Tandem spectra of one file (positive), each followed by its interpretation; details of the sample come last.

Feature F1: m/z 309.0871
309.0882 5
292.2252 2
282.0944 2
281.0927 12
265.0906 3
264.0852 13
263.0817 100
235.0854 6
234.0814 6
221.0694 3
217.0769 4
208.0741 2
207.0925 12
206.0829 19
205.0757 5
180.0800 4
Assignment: Assigned ions: 281.0927 C16H13N2O3+, 263.0817 C16H11N2O2+, 207.0925 C14H11N2+, 205.0757 C14H9N2+. Likely Flazin, O=C(O)c1cc2c([nH]c3ccccc32)c(-c2ccc(CO)o2)n1 (C17H12N2O4, [M+H]+). Likely class: Harmala alkaloids. It comes off at 261 s.
Structure candidates for C17H12N2O4 [M+H]+, most likely first: Flazin, O=C(O)c1cc2c([nH]c3ccccc32)c(-c2ccc(CO)o2)n1 81% | other 19%

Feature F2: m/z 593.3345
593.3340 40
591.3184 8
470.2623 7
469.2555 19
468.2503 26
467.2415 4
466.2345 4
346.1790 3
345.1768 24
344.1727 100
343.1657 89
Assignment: Fragments: 468.2503 C26H34N3O5+, 343.1657 C19H23N2O4+. C33H45N4O6+; most likely C33H44N4O6 as [M+H]+. No structure assigned. It comes off at 262 s.
Structure candidates for C33H44N4O6 [M+H]+, most likely first: CCC1=C(C)C(=O)NC1CC1=NC(=Cc2[nH]c(CC3NC(=O)C(CC)C3C)c(C)c2CCC(=O)O)C(CCC(=O)O)=C1C (in silico) 12% | CCC=C(C)C(Cc1[nH]c(C=C2N=C(CC3NC(=O)C(C)=C3CC)C(C)=C2CCC(=O)O)c(CCC(=O)O)c1C)NC=O 4% | other 84%

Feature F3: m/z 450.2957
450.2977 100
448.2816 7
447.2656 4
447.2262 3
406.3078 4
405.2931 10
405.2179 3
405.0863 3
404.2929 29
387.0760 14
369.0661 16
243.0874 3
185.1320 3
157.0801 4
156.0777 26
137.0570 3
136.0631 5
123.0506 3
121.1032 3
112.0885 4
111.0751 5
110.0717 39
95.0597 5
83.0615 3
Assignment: Fragments: 406.3078 C23H40N3O3+, 156.0777 C6H10N3O2+, 110.0717 C5H8N3+, 95.0597 C5H7N2+. C24H40N3O5+; most likely C24H39N3O5 as [M+H]+. No structure assigned. It comes off at 268 s.

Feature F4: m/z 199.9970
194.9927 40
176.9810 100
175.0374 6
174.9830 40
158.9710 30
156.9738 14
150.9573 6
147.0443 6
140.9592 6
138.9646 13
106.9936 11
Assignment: Reads as inorganic or metal-containing ion. It comes off at 271 s.

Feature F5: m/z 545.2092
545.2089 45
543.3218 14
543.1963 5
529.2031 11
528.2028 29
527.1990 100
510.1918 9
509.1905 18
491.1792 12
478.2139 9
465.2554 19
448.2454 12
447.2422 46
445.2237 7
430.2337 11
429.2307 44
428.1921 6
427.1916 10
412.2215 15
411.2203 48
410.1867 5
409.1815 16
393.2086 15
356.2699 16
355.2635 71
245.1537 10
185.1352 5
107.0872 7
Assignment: Precursor loses H2O to 527.1990, 3 H2O to 491.1792. It comes off at 292 s.

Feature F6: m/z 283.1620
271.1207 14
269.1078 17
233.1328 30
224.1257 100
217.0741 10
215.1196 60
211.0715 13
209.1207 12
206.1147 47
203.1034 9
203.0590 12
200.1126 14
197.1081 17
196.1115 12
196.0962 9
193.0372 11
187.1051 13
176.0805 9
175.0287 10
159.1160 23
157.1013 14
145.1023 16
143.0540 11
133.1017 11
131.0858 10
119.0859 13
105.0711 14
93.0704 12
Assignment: No confident match or formula. It comes off at 304 s.

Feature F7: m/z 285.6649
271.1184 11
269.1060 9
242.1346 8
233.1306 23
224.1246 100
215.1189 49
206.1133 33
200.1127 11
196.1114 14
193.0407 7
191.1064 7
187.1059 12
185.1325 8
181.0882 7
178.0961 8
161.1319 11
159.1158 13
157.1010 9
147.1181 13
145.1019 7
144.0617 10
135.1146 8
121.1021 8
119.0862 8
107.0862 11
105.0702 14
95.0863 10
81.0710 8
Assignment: Unassigned. It comes off at 307 s.

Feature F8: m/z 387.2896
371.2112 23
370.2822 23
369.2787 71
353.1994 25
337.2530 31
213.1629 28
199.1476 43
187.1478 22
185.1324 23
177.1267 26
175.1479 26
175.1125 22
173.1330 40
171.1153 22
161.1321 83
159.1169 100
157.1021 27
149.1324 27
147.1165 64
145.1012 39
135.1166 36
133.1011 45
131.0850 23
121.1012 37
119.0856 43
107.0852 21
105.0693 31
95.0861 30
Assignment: Main product ions: 369.2787 C25H37O2+, 161.1321 C12H17+, 159.1169 C12H15+, 147.1165 C11H15+, 133.1011 C10H13+, 119.0856 C9H11+. [M+H-2H2O]+ of C25H42O5; probably COC(=O)CCC(C)C1CCC2C3C(O)C(O)C4CC(O)CCC4(C)C3CCC12C or a near isomer. Likely class: Steroids and steroid derivatives. It comes off at 347 s.
Structure candidates, most likely first: COC(=O)CCC(C)C1CCC2C3C(O)C(O)C4CC(O)CCC4(C)C3CCC12C as [M+H-2H2O]+ 23% | COC(=O)CCC(C)C1CCC2C3C(O)CC4(O)CC(O)CCC4(C)C3CCC12C as [M+H-2H2O]+ 8% | COC(=O)CCC(C)C1CCC2C3CC(=O)C4CC(O)CCC4(C)C3CCC12C as [M+H-H2O]+ 4% | other 65%

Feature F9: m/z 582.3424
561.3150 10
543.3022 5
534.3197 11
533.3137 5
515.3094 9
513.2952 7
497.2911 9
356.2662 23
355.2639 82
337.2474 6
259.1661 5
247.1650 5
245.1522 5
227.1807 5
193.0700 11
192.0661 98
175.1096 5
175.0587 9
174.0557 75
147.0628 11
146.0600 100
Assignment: C34H48NO7+; most likely C34H47NO7 as [M+H]+. No structure assigned. A better scan would help confirm this. It comes off at 382 s.
Structure candidates for C34H47NO7 [M+H]+, most likely first: CC(CCC(=O)O)C1CCC2C3C(O)CC4CC(OC(=O)CC5C(=O)Nc6ccccc65)CCC4(C)C3CC(O)C12C (in silico) 18% | other 82%

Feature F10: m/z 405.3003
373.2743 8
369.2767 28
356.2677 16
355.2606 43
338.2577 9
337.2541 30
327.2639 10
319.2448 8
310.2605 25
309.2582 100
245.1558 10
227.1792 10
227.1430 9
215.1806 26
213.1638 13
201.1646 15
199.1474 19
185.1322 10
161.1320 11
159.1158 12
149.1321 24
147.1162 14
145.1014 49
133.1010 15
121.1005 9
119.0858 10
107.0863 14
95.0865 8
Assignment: Peaks explained: 309.2582 C23H33+, 215.1806 C16H23+, 149.1321 C11H17+, 145.1014 C11H13+. Tentatively methyl (3alpha)-3-hydroxy-12-oxocholan-24-oate, COC(=O)CCC(C)C1CCC2C3CCC4CC(O)CCC4(C)C3CC(=O)C12C (C25H40O4, [M+H]+). It comes off at 410 s.
Structure candidates for C25H40O4 [M+H]+, most likely first: methyl (3alpha)-3-hydroxy-12-oxocholan-24-oate, COC(=O)CCC(C)C1CCC2C3CCC4CC(O)CCC4(C)C3CC(=O)C12C 52% | COC1CCC2(C)C(CCC3C2CC(=O)C2(C)C(C(C)CCC(=O)O)CCC32)C1 9% | COC(=O)CCC(C)C1CCC2C3CCC4CCCCC4(C)C3C(O)C(=O)C12C 8% | COC(=O)CCC(C)C1CCC2C3C(=O)CC4CC(O)CCC4(C)C3CCC12C 4% | other 27%

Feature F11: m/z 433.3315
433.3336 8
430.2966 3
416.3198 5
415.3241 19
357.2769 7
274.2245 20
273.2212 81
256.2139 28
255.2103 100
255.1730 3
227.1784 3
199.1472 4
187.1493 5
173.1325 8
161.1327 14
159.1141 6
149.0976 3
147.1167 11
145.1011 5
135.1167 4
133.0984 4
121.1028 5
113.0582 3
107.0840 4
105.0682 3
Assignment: Tentative composition C27H45O4+. The call may need more than this one scan. It comes off at 437 s.
Structure candidates for C27H44O4 [M+H]+, most likely first: Gitogenin, CC1CCC2(OC1)OC1CC3C4CCC5CC(O)C(O)CC5(C)C4CCC3(C)C1C2C 11% | CC1CCC2(OC1)OC1CC3C4CCC5C(O)C(O)CCC5(C)C4CCC3(C)C1C2C 7% | 5beta-spirostan-1beta,3alpha-diol, CC1CCC2(OC1)OC1CC3C4CCC5CC(O)CC(O)C5(C)C4CCC3(C)C1C2C 5% | other 77%

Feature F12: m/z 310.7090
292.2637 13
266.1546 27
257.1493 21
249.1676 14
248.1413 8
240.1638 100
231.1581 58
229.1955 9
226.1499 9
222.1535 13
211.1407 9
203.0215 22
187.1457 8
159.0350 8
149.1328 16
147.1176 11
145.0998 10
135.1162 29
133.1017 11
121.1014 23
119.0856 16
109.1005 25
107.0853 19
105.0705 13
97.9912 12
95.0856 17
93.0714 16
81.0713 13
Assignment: Fragments with one fitting formula: 107.0853 C8H11+, 105.0705 C8H9+, 95.0856 C7H11+. It comes off at 449 s.

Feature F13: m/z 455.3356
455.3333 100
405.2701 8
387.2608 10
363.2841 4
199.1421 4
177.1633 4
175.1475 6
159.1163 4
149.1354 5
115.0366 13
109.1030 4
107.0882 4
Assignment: Tentative composition C24H48NaO6+. A better scan would help confirm this. It comes off at 450 s.

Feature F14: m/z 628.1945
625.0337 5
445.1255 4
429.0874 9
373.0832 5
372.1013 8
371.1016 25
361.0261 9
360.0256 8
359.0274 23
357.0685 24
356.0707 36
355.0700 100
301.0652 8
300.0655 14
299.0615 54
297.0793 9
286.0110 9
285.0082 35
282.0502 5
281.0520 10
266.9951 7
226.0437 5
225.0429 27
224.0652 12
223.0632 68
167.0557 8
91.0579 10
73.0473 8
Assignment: Reads as siloxane background ion. It comes off at 554 s.

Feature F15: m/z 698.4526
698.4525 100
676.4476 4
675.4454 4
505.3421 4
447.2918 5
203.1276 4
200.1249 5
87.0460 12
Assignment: Reads as siloxane background ion. A better scan would help confirm this. It comes off at 580 s.

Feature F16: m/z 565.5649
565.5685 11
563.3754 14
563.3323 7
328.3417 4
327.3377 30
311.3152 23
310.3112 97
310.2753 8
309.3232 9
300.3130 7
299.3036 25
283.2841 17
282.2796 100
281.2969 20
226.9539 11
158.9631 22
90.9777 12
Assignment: Tentative composition C36H73N2O2+. The call may need more than this one scan. It comes off at 620 s.
Structure candidates for C36H72N2O2 [M+H]+, most likely first: N-[2-(hexadecanoylamino)ethyl]octadecanamide, CCCCCCCCCCCCCCCCCC(=O)NCCNC(=O)CCCCCCCCCCCCCCC 10% | CCCCCCCCCCCCCCCC(=O)NCCN(CC)C(=O)CCCCCCCCCCCCCCC (in silico) 4% | other 86%

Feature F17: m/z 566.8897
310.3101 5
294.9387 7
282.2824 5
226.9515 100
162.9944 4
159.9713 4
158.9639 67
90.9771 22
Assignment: Reads as inorganic or metal-containing ion. It comes off at 694 s.

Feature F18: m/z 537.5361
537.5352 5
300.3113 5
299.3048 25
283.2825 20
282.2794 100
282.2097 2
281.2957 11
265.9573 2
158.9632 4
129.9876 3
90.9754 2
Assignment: Assigned ions: 282.2794 C18H36NO+, 281.2957 C18H37N2+. [M+H]+ of C34H68N2O2; a weak lead is N-[2-(hexadecanoylamino)ethyl]hexadecanamide, CCCCCCCCCCCCCCCC(=O)NCCNC(=O)CCCCCCCCCCCCCCC or something close to it. It comes off at 703 s.
Structure candidates for C34H68N2O2 [M+H]+, most likely first: N-[2-(hexadecanoylamino)ethyl]hexadecanamide, CCCCCCCCCCCCCCCC(=O)NCCNC(=O)CCCCCCCCCCCCCCC 68% | other 32%

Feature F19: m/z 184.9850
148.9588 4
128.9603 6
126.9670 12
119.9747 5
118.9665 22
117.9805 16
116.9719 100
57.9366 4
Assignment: Reads as inorganic or metal-containing ion. It comes off at 707 s.

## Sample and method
Source: Mus musculus
MS platform: maXis
Preparation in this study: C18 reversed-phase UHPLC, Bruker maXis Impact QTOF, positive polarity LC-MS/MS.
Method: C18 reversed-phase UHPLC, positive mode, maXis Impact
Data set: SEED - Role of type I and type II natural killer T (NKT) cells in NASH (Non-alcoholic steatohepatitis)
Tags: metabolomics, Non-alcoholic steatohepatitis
